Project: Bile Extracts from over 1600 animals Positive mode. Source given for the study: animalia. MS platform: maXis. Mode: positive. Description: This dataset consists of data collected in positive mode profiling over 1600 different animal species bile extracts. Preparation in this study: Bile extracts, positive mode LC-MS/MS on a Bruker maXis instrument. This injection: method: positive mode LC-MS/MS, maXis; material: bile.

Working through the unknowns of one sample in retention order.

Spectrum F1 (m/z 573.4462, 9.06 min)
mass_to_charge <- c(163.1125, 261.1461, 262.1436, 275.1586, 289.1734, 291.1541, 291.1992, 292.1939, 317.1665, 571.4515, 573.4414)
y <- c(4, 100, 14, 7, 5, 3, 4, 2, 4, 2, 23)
annotation <- c("C11H15O+", NA, NA, NA, NA, NA, NA, NA, NA, NA, "C34H62NaO5+ precursor")
Call: Ion formula probably C34H62NaO5+. This scan alone may not settle the call.

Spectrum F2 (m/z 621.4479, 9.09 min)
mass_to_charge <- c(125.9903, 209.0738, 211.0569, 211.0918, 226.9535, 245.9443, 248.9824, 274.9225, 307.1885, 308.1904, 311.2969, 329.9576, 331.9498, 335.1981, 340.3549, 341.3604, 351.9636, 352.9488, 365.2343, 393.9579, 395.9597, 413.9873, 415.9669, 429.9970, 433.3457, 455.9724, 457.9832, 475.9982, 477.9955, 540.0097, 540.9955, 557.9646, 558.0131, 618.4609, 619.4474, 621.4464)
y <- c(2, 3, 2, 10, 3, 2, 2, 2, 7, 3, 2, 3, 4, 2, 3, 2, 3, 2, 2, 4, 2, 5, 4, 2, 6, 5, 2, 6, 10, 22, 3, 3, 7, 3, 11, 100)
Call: Ion formula probably C38H62NaO5+. This ion alone may not settle the call.

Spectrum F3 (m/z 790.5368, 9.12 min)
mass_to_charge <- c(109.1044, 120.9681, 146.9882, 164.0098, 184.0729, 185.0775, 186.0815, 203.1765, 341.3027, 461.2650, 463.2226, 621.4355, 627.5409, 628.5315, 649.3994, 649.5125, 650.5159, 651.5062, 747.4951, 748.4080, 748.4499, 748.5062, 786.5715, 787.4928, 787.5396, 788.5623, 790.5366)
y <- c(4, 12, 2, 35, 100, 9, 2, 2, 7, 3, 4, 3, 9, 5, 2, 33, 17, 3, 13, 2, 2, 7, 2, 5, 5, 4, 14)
annotation <- c(NA, "C2H2O4P+", NA, "C4H7NO4P+", "C5H15NO4P+", NA, NA, NA, "C21H41O3+", NA, "C25H36O6P+", NA, NA, "C40H70NO4+ loss of C5H7O4P", NA, NA, NA, NA, "C43H72O8P+ loss of C2H5N", NA, NA, NA, NA, NA, NA, NA, "C45H77NO8P+ precursor")
Call: Ion formula C45H77NO8P+; adduct and structure open. This scan alone may not settle the call.

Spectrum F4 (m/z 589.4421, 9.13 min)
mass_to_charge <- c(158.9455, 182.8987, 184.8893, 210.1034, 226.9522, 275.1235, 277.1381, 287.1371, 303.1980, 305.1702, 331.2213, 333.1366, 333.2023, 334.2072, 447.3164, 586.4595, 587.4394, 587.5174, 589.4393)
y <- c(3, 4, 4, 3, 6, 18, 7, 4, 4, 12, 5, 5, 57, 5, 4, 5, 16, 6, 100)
annotation <- c(NA, NA, NA, NA, NA, "C14H20NaO4+", "C14H22NaO4+", NA, NA, "C16H26NaO4+", "C19H32NaO3+", NA, "C18H30NaO4+", NA, NA, NA, NA, NA, "C34H62NaO6+ precursor")
Call: Ion formula probably C34H62NaO6+. This ion alone may not settle the call.

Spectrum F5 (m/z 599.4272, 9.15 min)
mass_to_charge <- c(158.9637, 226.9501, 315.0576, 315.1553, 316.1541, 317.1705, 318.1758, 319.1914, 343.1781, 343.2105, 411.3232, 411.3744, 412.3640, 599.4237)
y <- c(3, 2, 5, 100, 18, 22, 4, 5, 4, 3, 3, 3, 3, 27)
annotation <- c(NA, NA, NA, "C17H24NaO4+", NA, "C17H26NaO4+", NA, "C19H27O4+", NA, NA, NA, NA, NA, "C35H60NaO6+ precursor")
Call: Ion formula probably C35H60NaO6+. This ion alone may not settle the call.

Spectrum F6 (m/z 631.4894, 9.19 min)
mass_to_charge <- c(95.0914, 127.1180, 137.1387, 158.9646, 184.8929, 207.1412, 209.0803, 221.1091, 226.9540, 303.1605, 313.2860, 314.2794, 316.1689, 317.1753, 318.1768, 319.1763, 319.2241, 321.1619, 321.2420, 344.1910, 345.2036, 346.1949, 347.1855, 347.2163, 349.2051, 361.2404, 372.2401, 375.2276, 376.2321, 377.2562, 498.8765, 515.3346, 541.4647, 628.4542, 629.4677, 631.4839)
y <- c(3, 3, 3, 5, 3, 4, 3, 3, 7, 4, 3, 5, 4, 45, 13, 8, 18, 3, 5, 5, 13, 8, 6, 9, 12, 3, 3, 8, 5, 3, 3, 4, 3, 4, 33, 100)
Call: Ion formula C37H68NaO6+; adduct and structure open. This scan alone may not settle the call.

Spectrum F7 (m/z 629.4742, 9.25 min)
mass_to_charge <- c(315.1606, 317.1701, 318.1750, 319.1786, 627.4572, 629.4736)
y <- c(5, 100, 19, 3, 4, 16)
annotation <- c(NA, "C17H26NaO4+", NA, NA, NA, "C37H66NaO6+ precursor")
Call: Ion formula probably C37H66NaO6+. This scan alone may not settle the call.

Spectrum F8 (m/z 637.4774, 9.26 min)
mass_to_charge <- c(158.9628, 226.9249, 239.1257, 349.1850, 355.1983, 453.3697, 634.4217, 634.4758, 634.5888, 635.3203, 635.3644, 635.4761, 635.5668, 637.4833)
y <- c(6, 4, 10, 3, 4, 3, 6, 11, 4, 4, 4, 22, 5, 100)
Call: Ion formula probably C36H68NaO7+. What was isolated is the M+2 isotope of that ion.

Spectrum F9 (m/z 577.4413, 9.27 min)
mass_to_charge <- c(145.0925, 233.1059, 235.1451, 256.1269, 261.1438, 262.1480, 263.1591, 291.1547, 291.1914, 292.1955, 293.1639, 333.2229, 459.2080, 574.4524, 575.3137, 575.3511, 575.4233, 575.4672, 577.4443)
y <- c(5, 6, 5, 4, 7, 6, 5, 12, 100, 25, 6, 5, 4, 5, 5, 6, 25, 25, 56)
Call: Ion formula probably C35H61O6+. This scan alone may not settle the call. Much of the strong signal is not assigned to this ion.

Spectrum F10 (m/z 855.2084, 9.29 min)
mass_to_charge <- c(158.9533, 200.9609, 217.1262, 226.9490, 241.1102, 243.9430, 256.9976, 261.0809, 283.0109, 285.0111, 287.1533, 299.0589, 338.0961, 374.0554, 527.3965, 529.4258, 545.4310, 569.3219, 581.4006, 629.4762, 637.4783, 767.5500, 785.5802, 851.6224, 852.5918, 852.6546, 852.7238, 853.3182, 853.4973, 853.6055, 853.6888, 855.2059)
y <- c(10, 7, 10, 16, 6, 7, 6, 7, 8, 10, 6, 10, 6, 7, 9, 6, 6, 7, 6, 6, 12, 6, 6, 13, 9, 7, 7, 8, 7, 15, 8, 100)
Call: Ion formula probably C42H40NaO18+. This scan alone may not settle the call.

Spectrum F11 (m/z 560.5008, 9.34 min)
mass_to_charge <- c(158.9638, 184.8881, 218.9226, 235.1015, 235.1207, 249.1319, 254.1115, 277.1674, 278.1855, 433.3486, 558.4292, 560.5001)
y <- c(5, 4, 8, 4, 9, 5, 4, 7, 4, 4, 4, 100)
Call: Ion formula probably C36H66NO3+. This scan alone may not settle the call.

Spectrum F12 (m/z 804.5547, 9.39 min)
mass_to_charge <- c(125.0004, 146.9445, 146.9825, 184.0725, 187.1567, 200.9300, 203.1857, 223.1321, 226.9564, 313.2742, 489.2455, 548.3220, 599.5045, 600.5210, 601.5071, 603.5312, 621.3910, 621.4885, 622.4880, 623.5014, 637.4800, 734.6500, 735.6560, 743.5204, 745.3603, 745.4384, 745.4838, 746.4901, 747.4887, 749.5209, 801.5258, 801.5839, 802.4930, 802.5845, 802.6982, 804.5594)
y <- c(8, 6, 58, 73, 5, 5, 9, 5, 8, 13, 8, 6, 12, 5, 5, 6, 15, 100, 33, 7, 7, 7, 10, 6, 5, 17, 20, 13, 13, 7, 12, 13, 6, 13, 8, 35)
annotation <- c("C2H6O4P+", NA, "C4H4O4P+", "C5H15NO4P+", NA, NA, NA, "C13H19O3+", NA, "C19H37O3+", NA, NA, "C39H67O4+", NA, NA, NA, "C35H58O7P+ loss of C11H21NO", NA, NA, NA, NA, NA, NA, NA, NA, NA, "C43H70O8P+ loss of C3H9N", NA, "C43H72O8P+ loss of C3H7N", NA, NA, NA, NA, NA, NA, "C46H79NO8P+ precursor")
Call: Probably PC 38:7, C46H78NO8P, as [M+H]+.

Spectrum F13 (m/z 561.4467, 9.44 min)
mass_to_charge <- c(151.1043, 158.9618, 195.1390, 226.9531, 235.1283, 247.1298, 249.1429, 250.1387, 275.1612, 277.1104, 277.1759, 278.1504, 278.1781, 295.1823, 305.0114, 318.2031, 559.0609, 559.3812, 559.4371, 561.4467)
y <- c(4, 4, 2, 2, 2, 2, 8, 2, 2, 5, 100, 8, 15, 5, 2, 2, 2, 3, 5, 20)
annotation <- c(NA, NA, NA, NA, NA, NA, NA, NA, NA, NA, "C15H26NaO3+", NA, NA, NA, NA, NA, NA, NA, NA, "C33H62NaO5+ precursor")
Call: Ion formula probably C33H62NaO5+.

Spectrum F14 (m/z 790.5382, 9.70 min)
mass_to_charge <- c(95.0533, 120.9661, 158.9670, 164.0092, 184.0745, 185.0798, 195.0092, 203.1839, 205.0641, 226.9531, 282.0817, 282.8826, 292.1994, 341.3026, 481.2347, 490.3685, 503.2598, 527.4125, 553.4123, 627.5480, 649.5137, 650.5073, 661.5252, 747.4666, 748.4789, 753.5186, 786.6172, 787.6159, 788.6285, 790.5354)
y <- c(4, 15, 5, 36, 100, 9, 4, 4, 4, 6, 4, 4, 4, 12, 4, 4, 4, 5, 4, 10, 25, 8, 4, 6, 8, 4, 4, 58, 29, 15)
annotation <- c(NA, NA, NA, "C4H7NO4P+", NA, NA, NA, NA, NA, NA, NA, NA, NA, "C21H41O3+", "C25H38O7P+", NA, NA, "C34H55O4+", NA, NA, NA, NA, NA, NA, NA, NA, NA, NA, NA, "C45H77NO8P+ precursor")
Call: Ion formula C45H77NO8P+; adduct and structure open. Likely class: Glycerophospholipids. This scan alone may not settle the call.

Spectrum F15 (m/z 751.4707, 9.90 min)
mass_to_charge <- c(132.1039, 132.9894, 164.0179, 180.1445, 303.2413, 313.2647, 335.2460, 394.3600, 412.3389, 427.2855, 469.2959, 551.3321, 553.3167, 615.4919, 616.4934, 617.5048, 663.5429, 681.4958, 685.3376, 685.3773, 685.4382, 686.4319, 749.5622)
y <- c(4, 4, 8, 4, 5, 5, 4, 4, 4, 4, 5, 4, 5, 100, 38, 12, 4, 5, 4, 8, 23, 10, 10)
annotation <- c(NA, "C2H6KO4+", NA, NA, NA, NA, NA, NA, NA, NA, NA, NA, NA, NA, NA, "C39H70O3P+ loss of CH3KO5", NA, NA, NA, NA, NA, NA, NA)
Call: Ion formula probably C40H73KO8P+. This ion alone may not settle the call.

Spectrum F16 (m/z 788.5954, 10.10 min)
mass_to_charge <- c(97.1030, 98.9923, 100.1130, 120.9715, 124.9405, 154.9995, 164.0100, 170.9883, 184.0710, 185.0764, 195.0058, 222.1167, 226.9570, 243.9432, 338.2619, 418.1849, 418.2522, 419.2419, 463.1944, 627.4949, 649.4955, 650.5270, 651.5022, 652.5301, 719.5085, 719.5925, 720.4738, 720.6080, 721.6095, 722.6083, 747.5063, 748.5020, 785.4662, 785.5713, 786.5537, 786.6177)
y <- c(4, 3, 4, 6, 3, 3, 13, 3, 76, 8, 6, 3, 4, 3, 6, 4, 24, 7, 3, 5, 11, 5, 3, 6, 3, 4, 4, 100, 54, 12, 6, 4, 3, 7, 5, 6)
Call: Ion formula probably C44H85NO8P+. What was isolated is the M+2 isotope of that ion.
